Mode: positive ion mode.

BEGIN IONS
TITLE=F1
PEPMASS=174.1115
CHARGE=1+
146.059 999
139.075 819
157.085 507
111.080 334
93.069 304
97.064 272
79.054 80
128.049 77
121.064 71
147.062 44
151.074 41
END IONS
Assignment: Likely formula C8H12O3 ([M+NH4]+, ion C8H16NO3+). Observed at 2.7 min.
Peaks: 79.054 C6H7+ loss of C2H9NO3; 93.069 C7H9+ loss of CH7NO3; 97.064 C6H9O+ loss of C2H7NO2; 111.080 C7H11O+ loss of CH5NO2; 121.064 C8H9O+ loss of 2 H2O + NH3; 139.075 C8H11O2+ loss of H2O + NH3; 157.085 C8H13O3+ loss of NH3

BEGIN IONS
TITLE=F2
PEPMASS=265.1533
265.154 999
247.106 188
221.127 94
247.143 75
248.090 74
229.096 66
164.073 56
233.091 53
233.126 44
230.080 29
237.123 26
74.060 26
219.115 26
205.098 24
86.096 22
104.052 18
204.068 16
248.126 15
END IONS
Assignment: Ion formula probably C14H21N2O3+. Observed at 2.7 min.

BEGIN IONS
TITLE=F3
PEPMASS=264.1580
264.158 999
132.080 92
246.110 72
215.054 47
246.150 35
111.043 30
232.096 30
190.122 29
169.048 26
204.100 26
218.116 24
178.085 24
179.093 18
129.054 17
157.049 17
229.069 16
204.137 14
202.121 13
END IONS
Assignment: Ion formula probably C15H22NO3+. Observed at 2.7 min.
Peaks: 111.043 C6H7O2+; 129.054 C6H9O3+; 132.080 C9H10N+; 178.085 C10H12NO2+ loss of C5H10O; 179.093 C10H13NO2+•; 190.122 C12H16NO+ loss of C3H6O2; 202.121 C13H16NO+ loss of C2H6O2; 204.100 C12H14NO2+ loss of C3H8O; 204.137 C13H18NO+ loss of C2H4O2; 218.116 C13H16NO2+ loss of C2H6O; 264.158 precursor

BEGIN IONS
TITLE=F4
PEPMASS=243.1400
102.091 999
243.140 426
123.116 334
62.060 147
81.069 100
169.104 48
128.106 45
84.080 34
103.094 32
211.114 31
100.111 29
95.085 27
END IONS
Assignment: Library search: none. Formula: undetermined. By mass alone: 123.116 C9H15+, 81.069 C6H9+. Observed at 2.7 min.

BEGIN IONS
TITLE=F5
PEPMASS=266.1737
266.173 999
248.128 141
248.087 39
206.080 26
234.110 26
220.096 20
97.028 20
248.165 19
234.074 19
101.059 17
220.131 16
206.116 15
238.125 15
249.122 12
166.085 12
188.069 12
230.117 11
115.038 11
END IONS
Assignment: Ion formula probably C15H24NO3+. Observed at 2.7 min.

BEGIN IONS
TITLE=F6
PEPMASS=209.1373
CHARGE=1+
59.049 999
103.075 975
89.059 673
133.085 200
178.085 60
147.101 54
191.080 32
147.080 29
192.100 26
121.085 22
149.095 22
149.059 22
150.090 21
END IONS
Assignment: [M+H]+ of C9H20O5, probably COCCOCCOCCOCCO. Likely class: Organooxygen compounds. Observed at 2.7 min.
Peaks: 59.049 C3H7O+; 89.059 C4H9O2+; 103.075 C5H11O2+; 133.085 C6H13O3+ loss of C3H8O2; 147.101 C7H15O3+ loss of C2H6O2
Chance of each structure for C9H20O5 [M+H]+: COCCOCCOCCOCCO: 82%; not listed: 18%

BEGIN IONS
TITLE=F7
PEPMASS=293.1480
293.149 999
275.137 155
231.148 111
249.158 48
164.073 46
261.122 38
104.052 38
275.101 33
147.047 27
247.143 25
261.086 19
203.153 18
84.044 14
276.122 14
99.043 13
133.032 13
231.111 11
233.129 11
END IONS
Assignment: Ion formula probably C15H21N2O4+. Observed at 2.8 min.
Peaks: 84.044 C4H6NO+; 99.043 C5H7O2+; 203.153 C13H19N2+ loss of C2H2O4; 231.111 C13H15N2O2+ loss of C2H6O2; 231.148 C14H19N2O+ loss of CH2O3; 247.143 C14H19N2O2+ loss of CH2O2; 249.158 C14H21N2O2+ loss of CO2; 261.122 C14H17N2O3+ loss of CH4O; 275.137 C15H19N2O3+ loss of H2O; 276.122 C15H18NO4+ loss of NH3; 293.149 precursor

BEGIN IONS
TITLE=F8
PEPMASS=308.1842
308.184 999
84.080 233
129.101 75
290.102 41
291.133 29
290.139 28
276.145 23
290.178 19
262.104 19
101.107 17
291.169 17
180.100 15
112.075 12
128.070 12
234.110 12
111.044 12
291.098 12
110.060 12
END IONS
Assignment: Ion formula probably C17H26NO4+. This scan alone may not settle the call. Observed at 2.8 min.
Peaks: 84.080 C5H10N+; 110.060 C6H8NO+; 111.044 C6H7O2+; 112.075 C6H10NO+; 128.070 C6H10NO2+; 180.100 C10H14NO2+; 308.184 precursor

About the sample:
Listed for the study as a whole: environmental samples, Synechococcus
Instrument: Q Exactive Plus
Preparation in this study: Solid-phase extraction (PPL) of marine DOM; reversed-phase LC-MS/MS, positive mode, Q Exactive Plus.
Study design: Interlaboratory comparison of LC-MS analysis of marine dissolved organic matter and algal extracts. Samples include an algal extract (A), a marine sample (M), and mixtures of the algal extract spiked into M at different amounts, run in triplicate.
Material: marine dissolved organic matter
Method: positive mode MS2, Q Exactive Plus
Title: DOM Inter-Laboratory-LCMS-2021-Lab030
